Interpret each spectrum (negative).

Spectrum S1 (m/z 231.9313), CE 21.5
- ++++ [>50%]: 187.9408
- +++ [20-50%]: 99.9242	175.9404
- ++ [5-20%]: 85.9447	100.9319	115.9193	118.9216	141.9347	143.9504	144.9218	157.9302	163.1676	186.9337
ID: Reads as inorganic or metal-containing ion. It comes off at 27.1 min.

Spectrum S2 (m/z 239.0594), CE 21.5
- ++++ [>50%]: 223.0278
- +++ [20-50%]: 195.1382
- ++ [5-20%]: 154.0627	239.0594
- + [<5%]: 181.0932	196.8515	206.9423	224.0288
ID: Tentative formulas, best first: C8H15O6S- (score 0.37, explains 39%). It comes off at 27.1 min.

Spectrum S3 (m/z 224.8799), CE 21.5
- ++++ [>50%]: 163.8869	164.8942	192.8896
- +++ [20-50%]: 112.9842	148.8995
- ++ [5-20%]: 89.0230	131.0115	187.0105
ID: Reads as inorganic or metal-containing ion. It comes off at 27.1 min.

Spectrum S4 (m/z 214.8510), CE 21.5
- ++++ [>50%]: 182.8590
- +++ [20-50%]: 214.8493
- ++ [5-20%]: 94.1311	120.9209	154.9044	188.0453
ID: Reads as inorganic or metal-containing ion. This scan alone may not settle the call. The spectrum may be mixed. It comes off at 27.1 min.

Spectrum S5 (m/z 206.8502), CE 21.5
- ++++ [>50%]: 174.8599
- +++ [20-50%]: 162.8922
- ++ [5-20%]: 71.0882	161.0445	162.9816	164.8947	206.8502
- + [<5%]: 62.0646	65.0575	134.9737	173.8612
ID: Reads as inorganic or metal-containing ion. The spectrum may be mixed. It comes off at 27.1 min.

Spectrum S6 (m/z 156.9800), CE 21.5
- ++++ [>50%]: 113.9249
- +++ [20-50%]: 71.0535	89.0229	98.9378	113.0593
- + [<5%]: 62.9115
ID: Reads as inorganic or metal-containing ion. This scan alone may not settle the call. The spectrum may be mixed. It comes off at 27.1 min.

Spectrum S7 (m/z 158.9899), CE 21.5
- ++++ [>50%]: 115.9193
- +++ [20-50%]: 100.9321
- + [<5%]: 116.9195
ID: Reads as inorganic or metal-containing ion. The spectrum may be mixed. It comes off at 27.1 min.

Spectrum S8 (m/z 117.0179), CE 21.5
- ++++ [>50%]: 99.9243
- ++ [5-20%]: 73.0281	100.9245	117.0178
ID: Reads as inorganic or metal-containing ion. The spectrum may be mixed. It comes off at 27.1 min.

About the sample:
Sample origin: Solanum lycopersicum
Acquired on: Thermo Q Exactive Plus Orbitrap
Preparation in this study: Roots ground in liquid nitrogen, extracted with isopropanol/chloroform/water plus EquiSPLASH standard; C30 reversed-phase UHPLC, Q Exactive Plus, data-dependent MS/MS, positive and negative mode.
Strain: Moneymaker
Material: roots
Treatment: hypoxia (48 h waterlogging)
Method: C30 reversed phase, negative mode
Extract: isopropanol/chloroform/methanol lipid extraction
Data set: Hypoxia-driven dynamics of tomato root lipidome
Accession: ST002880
